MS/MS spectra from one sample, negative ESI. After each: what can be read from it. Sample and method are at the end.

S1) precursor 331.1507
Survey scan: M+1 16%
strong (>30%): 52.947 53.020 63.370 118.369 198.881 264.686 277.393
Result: Ion formula C17H26ClO4-; adduct and structure open. The selected precursor is its M+2 isotope peak. It comes off at 4.7 min. Collision energy 30.

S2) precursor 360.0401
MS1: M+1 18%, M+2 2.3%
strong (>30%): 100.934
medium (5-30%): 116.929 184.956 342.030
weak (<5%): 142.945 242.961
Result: Reads as inorganic or metal-containing ion. It comes off at 2.0 min. Collision energy 30.

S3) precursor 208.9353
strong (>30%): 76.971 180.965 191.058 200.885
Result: Reads as inorganic or metal-containing ion. The spectrum may be mixed. It comes off at 4.8 min. Collision energy 30.

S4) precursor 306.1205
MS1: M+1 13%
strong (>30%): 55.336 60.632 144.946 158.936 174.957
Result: Tentative composition C12H20NO8-. This scan alone may not settle the call. Much of the strong signal is not assigned to this ion. It comes off at 2.3 min. Collision energy 30.

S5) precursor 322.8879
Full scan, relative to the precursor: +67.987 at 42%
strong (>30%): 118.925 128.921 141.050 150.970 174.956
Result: Reads as inorganic or metal-containing ion. It comes off at 2.8 min. Collision energy 30.

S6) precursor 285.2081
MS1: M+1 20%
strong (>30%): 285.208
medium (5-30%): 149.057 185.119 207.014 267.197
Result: Ion C16H29O4-, likely [M-H]- of C16H30O4; structure open. It comes off at 4.8 min. Collision energy 30.
Assigned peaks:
  m/z 185.119 C10H17O3-
  m/z 267.197 C16H27O3- (loss of H2O)
  m/z 285.208 C16H29O4- precursor

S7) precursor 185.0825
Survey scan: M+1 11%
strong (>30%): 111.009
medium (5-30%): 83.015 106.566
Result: Ion C9H13O4-, likely [M-H]- of C9H14O4; structure open. This scan alone may not settle the call. It comes off at 4.4 min. Collision energy 30.
Assigned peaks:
  m/z 83.015 C4H3O2-
  m/z 111.009 C5H3O3- (loss of C4H10O)

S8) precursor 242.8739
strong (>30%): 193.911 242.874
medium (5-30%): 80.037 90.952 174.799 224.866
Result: Reads as inorganic or metal-containing ion. The spectrum may be mixed. It comes off at 2.2 min. Collision energy 30.

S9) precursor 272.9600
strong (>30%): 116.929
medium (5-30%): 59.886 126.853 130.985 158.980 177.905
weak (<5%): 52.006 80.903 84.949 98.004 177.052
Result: Reads as inorganic or metal-containing ion. The spectrum may be mixed. It comes off at 3.7 min. Collision energy 30.

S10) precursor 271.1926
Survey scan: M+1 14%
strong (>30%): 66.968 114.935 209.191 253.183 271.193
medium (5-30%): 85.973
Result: Ion C15H27O4-, likely [M-H]- of C15H28O4; structure open. It comes off at 4.5 min. Collision energy 30.
Candidates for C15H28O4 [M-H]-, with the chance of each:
  Pentadecanedioic acid, O=C(O)CCCCCCCCCCCCCC(=O)O (0.48)
  none of these (0.52)
Assigned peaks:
  m/z 209.191 C14H25O- (loss of CH2O3)
  m/z 253.183 C15H25O3- (loss of H2O)
  m/z 271.193 C15H27O4- precursor

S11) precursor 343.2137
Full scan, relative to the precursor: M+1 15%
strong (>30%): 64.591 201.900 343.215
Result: Ion formula C18H31O6-; adduct and structure open. This scan alone may not settle the call. It comes off at 3.9 min. Collision energy 30.

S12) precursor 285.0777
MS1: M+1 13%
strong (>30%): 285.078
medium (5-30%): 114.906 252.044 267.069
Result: Ion formula C16H13O5-; adduct and structure open. It comes off at 4.7 min. Collision energy 30.

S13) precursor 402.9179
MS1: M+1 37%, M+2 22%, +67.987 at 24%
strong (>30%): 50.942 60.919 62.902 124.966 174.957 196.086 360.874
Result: Reads as inorganic or metal-containing ion. It comes off at 3.6 min. Collision energy 30.

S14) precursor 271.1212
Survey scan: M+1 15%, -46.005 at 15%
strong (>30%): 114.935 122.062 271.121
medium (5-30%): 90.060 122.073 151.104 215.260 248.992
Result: No formula scored well. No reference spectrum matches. It comes off at 4.1 min. Collision energy 30.

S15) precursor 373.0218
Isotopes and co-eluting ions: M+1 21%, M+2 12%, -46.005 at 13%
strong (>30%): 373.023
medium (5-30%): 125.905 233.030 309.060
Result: Tentative composition C18H13O5S2-. It comes off at 4.5 min. Collision energy 30.
Assigned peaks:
  m/z 233.030 C12H9O3S-
  m/z 309.060 C18H13O3S- (loss of O2S)
  m/z 373.023 C18H13O5S2- precursor

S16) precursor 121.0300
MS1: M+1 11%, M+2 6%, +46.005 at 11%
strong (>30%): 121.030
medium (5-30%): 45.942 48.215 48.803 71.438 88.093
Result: Ion formula C7H5O2-; adduct and structure open. This scan alone may not settle the call. It comes off at 2.2 min. Collision energy 30.

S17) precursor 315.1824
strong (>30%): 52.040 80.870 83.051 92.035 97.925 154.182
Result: Tentative composition C16H27O6-. Much of the strong signal is not assigned to this ion. The spectrum may be mixed. It comes off at 4.0 min. Collision energy 30.

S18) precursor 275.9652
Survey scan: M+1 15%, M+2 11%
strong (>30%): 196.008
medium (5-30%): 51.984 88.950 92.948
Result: Ion C8H6NO6S2-, likely [M-H]- of C8H7NO6S2; structure open. It comes off at 3.8 min. Collision energy 30.
Assigned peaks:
  m/z 92.948 CHOS2-
  m/z 196.008 C8H6NO3S- (loss of SO3)

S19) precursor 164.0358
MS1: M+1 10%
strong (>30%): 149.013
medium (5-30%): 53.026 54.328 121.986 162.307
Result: Ion C8H6NO3-, likely [M-H]- of C8H7NO3; structure open. It comes off at 4.6 min. Collision energy 30.
Candidates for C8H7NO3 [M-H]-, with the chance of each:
  Coixol, COc1ccc2nc(O)oc2c1 (0.42)
  5-methoxy-3H-1,3-benzoxazol-2-one, COc1ccc2oc(=O)[nH]c2c1 (0.05)
  none of these (0.53)

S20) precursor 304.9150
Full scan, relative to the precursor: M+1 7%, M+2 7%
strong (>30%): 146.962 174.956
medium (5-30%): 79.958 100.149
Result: Reads as inorganic or metal-containing ion. This scan alone may not settle the call. It comes off at 4.0 min. Collision energy 30.

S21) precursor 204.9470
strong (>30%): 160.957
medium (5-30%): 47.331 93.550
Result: Ion C7H3Cl2O3-, likely [M-H]- of C7H4Cl2O3; structure open. Likely class: Benzene and substituted derivatives. This scan alone may not settle the call. It comes off at 4.2 min. Collision energy 30.
Candidates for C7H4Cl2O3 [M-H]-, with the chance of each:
  3,5-Dichlorosalicylic acid, O=C(O)c1cc(Cl)cc(Cl)c1O (0.32)
  3,5-Dichloro-4-hydroxybenzoic acid, O=C(O)c1cc(Cl)c(O)c(Cl)c1 (0.12)
  none of these (0.56)
Assigned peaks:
  m/z 160.957 C6H3Cl2O- (loss of CO2)

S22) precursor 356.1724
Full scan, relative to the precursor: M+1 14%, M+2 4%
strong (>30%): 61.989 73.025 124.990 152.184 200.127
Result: Tentative composition C17H26NO7-. It comes off at 4.7 min. Collision energy 30.

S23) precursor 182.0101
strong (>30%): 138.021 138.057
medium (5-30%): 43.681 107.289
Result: Ion C7H4NO5-, likely [M-H]- of C7H5NO5; structure open. Much of the strong signal is not assigned to this ion. It comes off at 3.7 min. Collision energy 30.

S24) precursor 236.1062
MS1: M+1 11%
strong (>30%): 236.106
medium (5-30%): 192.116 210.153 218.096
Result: Tentative composition C9H19NO4P-. It comes off at 4.7 min. Collision energy 30.
Candidates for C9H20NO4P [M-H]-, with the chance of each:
  5-[3-aminopropyl(hydroxy)phosphoryl]-4-methylpentanoic acid, CC(CCC(=O)O)CP(=O)(O)CCCN (0.14)
  none of these (0.86)
Assigned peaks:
  m/z 218.096 C9H17NO3P- (loss of H2O)
  m/z 236.106 C9H19NO4P- precursor

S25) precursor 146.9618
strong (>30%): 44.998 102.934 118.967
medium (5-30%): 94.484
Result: Reads as inorganic or metal-containing ion. This scan alone may not settle the call. The spectrum may be mixed. It comes off at 4.6 min. Collision energy 30.

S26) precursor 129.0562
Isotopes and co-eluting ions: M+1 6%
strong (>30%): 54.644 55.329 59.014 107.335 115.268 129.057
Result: Ion formula C6H9O3-; adduct and structure open. This scan alone may not settle the call. It comes off at 2.1 min. Collision energy 30.

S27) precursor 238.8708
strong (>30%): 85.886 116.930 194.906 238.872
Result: Reads as inorganic or metal-containing ion. This scan alone may not settle the call. The spectrum may be mixed. It comes off at 3.8 min. Collision energy 30.

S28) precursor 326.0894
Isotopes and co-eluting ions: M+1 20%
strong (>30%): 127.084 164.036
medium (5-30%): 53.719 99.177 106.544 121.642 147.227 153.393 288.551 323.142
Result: Ion C14H16NO8-, likely [M-H]- of C14H17NO8; structure open. Much of the strong signal is not assigned to this ion. It comes off at 2.8 min. Collision energy 30.

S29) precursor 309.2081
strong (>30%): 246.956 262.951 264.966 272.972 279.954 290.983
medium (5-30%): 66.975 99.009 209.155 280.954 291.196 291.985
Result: Ion formula C18H29O4-; adduct and structure open. This scan alone may not settle the call. Much of the strong signal is not assigned to this ion. The spectrum may be mixed. It comes off at 4.8 min. Collision energy 30.

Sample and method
Mass spectrometer: Thermo Orbitrap Exploris 120
Strain: isolate DR1
Treatment: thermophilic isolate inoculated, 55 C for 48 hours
Method: negative ion mode
Group: thermophile
Material: sterilized milk culture
Run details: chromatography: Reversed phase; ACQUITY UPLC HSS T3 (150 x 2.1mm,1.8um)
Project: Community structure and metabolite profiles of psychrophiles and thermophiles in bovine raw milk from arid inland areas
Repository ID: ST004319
